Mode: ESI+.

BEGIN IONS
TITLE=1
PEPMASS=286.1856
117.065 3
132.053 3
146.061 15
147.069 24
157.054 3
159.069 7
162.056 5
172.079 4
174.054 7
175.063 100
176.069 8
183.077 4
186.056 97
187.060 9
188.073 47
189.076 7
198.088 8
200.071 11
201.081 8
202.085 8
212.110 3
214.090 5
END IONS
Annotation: Reads as calcium adduct ion (CaC15H29NNa+). (p = 0.79). Retention 436 s.

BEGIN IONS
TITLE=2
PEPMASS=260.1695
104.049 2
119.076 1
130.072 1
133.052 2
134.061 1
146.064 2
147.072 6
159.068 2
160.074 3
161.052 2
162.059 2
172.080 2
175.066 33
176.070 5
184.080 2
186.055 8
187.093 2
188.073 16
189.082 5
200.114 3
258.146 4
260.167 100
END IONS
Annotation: Reads as calcium adduct ion (CaC15H26N+). A better scan would help confirm this. (p = 0.70). Retention 438 s.

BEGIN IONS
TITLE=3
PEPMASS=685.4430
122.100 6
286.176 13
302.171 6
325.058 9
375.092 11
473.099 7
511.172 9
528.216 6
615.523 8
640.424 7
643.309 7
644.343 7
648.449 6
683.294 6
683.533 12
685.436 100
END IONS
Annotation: Best ion formula, uncertain: C42H63NaO4P+. Another ion of the same compound would help confirm this. Retention 441 s.

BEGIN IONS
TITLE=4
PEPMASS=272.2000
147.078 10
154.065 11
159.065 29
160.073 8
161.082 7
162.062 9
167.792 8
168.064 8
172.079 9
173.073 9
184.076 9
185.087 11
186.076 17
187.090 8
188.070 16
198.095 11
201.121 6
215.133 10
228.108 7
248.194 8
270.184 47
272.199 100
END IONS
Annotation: Best ion formula, uncertain: C18H26NO+. Retention 441 s.

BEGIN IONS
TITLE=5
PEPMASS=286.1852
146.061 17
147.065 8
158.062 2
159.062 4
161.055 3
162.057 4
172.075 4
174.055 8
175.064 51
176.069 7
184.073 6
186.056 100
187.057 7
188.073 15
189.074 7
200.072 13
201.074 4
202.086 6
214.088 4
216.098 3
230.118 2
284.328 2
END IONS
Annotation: Reads as calcium adduct ion (CaC15H29NNa+). (p = 0.79). Retention 442 s.

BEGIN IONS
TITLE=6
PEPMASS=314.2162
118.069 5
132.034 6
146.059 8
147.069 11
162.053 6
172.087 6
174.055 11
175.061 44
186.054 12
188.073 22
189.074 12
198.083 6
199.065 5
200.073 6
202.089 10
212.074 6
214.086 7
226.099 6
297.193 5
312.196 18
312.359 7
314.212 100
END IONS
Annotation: Likely metal adduct ion. (p = 0.77). Retention 445 s.

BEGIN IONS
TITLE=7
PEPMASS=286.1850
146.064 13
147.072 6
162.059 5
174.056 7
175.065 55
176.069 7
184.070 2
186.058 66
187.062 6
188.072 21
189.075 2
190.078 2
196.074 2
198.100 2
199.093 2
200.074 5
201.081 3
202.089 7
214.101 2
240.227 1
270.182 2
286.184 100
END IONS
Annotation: Reads as calcium adduct ion (CaC15H29NNa+). (p = 0.79). Retention 447 s.

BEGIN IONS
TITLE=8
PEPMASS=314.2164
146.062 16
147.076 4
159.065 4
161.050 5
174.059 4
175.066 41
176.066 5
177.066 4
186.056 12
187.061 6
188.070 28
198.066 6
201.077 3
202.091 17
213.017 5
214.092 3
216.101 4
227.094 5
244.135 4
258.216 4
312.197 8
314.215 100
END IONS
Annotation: Likely metal adduct ion. (p = 0.77). Retention 447 s.

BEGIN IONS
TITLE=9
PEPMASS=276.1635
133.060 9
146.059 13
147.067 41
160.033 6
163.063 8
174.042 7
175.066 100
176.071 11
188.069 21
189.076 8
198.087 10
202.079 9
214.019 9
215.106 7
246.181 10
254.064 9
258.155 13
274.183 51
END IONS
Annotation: C16H22NO3+; most likely C16H21NO3 as [M+H]+. No structure assigned. Retention 447 s.

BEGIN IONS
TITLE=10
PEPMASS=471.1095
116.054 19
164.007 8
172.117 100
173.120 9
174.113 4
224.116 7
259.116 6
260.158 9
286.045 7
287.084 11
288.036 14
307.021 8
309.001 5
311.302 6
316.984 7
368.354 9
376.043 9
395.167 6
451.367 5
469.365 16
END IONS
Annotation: Best ion formula, uncertain: C26H16N4NaO4+. Another ion of the same compound would help confirm this. Retention 449 s.

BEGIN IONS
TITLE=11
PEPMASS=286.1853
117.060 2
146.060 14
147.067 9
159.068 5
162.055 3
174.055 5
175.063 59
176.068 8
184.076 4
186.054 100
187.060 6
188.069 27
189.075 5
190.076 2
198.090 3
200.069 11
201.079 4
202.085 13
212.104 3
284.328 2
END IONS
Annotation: Reads as calcium adduct ion (CaC15H29NNa+). (p = 0.79). Retention 453 s.

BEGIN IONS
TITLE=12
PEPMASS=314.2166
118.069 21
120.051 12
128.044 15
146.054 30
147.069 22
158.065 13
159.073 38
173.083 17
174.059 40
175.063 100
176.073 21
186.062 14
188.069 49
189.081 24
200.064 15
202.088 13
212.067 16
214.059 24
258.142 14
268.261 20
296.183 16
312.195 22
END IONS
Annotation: Likely metal adduct ion. A better scan would help confirm this. (p = 0.75). Retention 453 s.

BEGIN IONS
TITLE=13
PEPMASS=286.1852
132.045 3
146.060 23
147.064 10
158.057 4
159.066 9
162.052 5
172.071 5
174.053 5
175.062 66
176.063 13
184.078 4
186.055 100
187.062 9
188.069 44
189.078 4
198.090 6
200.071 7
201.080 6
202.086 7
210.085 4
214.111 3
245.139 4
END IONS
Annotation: Reads as calcium adduct ion (CaC15H29NNa+). (p = 0.79). Retention 455 s.

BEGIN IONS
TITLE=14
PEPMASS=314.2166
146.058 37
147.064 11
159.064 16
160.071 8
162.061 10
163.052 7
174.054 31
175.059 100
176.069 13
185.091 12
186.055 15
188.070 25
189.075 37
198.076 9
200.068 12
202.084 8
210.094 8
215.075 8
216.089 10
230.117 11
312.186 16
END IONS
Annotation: Likely metal adduct ion. (p = 0.77). Retention 455 s.

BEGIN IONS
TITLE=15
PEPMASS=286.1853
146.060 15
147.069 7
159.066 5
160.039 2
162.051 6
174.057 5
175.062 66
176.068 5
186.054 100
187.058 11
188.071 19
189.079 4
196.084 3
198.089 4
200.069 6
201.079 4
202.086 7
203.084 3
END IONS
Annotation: Reads as calcium adduct ion (CaC15H29NNa+). (p = 0.79). Retention 457 s.

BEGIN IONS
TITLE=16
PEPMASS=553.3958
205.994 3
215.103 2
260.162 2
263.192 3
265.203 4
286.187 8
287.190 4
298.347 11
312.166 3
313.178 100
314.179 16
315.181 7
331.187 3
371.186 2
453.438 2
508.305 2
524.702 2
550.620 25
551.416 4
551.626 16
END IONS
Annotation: Best ion formula, uncertain: C30H58NaO5S+. A better scan would help confirm this. (p = 0.65). Retention 457 s.
Annotated peaks: 313.178 C15H30NaO3S+
Structure candidates for C30H58O5S [M+Na]+, most likely first: Didodecyl 3,3'-sulphinylbispropionate, CCCCCCCCCCCCOC(=O)CC[S+]([O-])CCC(=O)OCCCCCCCCCCCC 0.24; other 0.76

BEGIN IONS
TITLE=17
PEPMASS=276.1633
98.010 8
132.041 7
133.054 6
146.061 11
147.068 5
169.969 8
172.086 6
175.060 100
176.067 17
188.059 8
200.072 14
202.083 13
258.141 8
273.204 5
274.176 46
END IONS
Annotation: The ion is C16H22NO3+. A better scan would help confirm this. Much of the strong signal is not assigned to this ion. Retention 458 s.

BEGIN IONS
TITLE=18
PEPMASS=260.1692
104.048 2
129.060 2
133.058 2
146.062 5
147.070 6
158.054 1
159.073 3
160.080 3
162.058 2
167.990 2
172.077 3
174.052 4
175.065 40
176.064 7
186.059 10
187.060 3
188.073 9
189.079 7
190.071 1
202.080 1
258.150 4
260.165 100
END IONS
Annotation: Reads as calcium adduct ion (CaC15H26N+). A better scan would help confirm this. (p = 0.66). Retention 459 s.

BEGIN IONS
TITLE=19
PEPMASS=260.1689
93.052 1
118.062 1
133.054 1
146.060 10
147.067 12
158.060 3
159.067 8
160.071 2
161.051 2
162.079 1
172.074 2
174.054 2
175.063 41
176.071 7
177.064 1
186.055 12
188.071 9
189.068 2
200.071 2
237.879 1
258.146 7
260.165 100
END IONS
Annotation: [M+H]+ of C16H21NO2; best candidate, uncertain: 2-heptyl-3-hydroxy-4(1H)-Quinolone, CCCCCCCc1nc2ccccc2c(O)c1O. (p = 0.52). Retention 463 s.
Annotated peaks: 146.060 C9H8NO+; 158.060 C10H8NO+; 172.074 C11H10NO+; 174.054 C10H8NO2+; 176.071 C10H10NO2+; 188.071 C11H10NO2+; 260.165 precursor
Structure candidates for C16H21NO2 [M+H]+, most likely first: 2-heptyl-3-hydroxy-4(1H)-Quinolone, CCCCCCCc1nc2ccccc2c(O)c1O 0.52; other 0.48

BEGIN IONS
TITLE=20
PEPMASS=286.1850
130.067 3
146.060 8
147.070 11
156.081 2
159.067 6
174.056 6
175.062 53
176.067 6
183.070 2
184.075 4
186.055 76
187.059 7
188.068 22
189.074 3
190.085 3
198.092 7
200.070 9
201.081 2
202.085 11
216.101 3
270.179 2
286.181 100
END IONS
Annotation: Reads as calcium adduct ion (CaC15H29NNa+). (p = 0.79). Retention 464 s.

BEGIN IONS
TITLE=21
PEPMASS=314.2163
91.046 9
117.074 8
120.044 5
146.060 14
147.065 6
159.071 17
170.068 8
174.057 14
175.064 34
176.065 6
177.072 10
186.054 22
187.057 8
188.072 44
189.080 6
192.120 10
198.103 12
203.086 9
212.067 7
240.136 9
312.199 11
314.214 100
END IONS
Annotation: Likely metal adduct ion. A better scan would help confirm this. (p = 0.69). Retention 464 s.

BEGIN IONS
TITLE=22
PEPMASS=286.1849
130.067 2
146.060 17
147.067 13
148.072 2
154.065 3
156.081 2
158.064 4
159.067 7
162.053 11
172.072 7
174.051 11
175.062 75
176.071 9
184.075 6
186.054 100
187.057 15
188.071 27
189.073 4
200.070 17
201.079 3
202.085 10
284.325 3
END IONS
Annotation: Reads as calcium adduct ion (CaC15H29NNa+). (p = 0.79). Retention 466 s.

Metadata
Species: Pseudomonas aeruginosa
Mass spectrometer: microTOF LC
Strain: PA14
Extract: ethyl acetate/methanol
Genotype: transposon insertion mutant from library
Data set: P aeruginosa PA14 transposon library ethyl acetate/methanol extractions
